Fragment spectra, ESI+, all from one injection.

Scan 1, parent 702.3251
intense, >30%: 163.075 [C10H11O2+],343.152 [C20H23O5+],365.134 [C29H17+]. moderate, 5-30%: 164.075,344.154,360.181 [C20H26NO5+],361.233,605.424. faint, <5%: 105.032,151.111,227.126,361.180,362.239,363.230,373.230,606.427,683.424,699.436.
Identity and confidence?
Tentatively Di(propylene glycol) dibenzoate, CC(COCC(C)OC(=O)c1ccccc1)OC(=O)c1ccccc1 or a related isomer (C20H22O5, [2M+NH4]+). Another ion of the same compound would help confirm this. Observed at 6.2 min.

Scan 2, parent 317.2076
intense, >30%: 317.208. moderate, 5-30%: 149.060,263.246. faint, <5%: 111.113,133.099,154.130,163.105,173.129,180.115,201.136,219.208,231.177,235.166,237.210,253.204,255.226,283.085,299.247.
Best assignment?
Tentative composition C20H29O3+. A better scan would help confirm this. Observed at 6.2 min.

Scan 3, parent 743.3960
intense, >30%: 483.365 [C28H51O6+]. moderate, 5-30%: 171.100,189.109,227.124,313.278,403.281 [C25H39O4+],484.368,649.447,650.453. faint, <5%: 125.095 [C8H13O+],165.092,179.106,198.122,245.140,485.377 [C28H54O4P+],486.370,741.462,743.398 [C34H64O15P+ (precursor)].
Which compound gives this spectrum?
Likely the lipid PI 25:1;O2 (C34H63O15P, [M+H]+). Observed at 6.2 min.

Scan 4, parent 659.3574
intense, >30%: 365.135. moderate, 5-30%: 133.084,137.128,165.091 [C10H13O2+],166.060,177.115,184.074,237.124 [C15H18NaO+],241.151,366.140,457.293,561.400,562.397,577.371,639.432,657.390,657.434. faint, <5%: 450.304.
Best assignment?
Tentative composition C35H56NaO8S+. Observed at 6.2 min.

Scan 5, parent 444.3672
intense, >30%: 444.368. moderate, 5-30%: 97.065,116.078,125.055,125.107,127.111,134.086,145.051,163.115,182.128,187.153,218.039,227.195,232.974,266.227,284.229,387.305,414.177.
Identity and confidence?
Tentative composition C25H50NO5+. A better scan would help confirm this. Observed at 6.2 min.

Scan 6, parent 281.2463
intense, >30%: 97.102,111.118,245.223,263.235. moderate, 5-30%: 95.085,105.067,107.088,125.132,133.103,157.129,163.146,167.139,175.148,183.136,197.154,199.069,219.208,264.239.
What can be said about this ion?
The ion is C18H33O2+. Observed at 6.2 min.

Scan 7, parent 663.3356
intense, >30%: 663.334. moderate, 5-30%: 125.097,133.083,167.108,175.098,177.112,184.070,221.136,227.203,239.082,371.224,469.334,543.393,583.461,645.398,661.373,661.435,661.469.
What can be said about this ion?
By mass alone: 167.108 C10H15O2+, 125.097 C8H13O+. Observed at 6.3 min.

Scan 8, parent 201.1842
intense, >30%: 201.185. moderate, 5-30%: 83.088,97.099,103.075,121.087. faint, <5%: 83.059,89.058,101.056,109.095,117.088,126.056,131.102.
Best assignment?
The ion is C12H25O2+. A better scan would help confirm this. Observed at 6.3 min.

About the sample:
Source: Homo sapiens
MS platform: maXis
Preparation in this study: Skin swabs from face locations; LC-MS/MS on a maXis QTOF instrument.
Time: day 1, 4 hours after first use
Treatment: Colgate facial cleanser
Material: facial skin swab
Data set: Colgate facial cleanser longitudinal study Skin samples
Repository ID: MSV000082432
